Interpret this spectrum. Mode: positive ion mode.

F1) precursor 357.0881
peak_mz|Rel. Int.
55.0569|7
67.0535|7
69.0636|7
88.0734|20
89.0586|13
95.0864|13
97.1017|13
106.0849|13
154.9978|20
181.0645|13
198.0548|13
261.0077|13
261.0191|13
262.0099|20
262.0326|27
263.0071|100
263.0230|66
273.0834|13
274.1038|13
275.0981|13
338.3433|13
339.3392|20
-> Ion formula probably C16H18N2NaO4S+. Estimated probability 0.66. RT 0.8 min.
Structure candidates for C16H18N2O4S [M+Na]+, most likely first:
Penicillin G, CC1(C)SC2C(NC(=O)Cc3ccccc3)C(=O)N2C1C(=O)O, p=26%
O=C(CN1C(=O)c2ccccc2S1(=O)=O)NC1CC2CCC1C2, p=5%
something else, p=69%
Peak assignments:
275.0981 C12H16N2NaO4+ (C4H2S lost)
273.0834 C12H14N2NaO4+ (C4H4S lost)
263.0071 C9H8N2NaO4S+ (C7H10 lost)
106.0849 C4H12NO2+
97.1017 C7H13+
95.0864 C7H11+
67.0535 C5H7+

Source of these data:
Organism or sample type: Homo sapiens
Mass spectrometer: ABI Sciex 6600 TripleTOF
Strain: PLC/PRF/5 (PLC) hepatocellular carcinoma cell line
Material: Cultured cells
Genotype: circLARP2 knockout
Sample: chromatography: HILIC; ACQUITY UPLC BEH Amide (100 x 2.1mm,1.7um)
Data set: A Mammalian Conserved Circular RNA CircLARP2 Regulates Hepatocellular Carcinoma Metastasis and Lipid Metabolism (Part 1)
